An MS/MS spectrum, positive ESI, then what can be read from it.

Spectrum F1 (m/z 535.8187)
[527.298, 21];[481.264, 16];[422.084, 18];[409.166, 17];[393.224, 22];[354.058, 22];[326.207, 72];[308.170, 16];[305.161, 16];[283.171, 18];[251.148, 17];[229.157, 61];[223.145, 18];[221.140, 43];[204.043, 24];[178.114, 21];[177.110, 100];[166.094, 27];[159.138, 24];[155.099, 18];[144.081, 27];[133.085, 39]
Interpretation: Low-mass fragments fit 159.138 C9H19O2+, 144.081 C10H10N+. No confident formula. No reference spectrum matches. It comes off at 225 s.

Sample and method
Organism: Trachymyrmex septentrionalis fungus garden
Instrument: maXis
Material: fungus garden
Extract: DCM:MeOH 2:1
Method: C18 UHPLC, maXis Q-TOF ESI
Data set: 20180213 NSF FGA metadata MassIVE
Keywords: Fungus-growing Ants, Trachymyrmex septentrionalis
Repository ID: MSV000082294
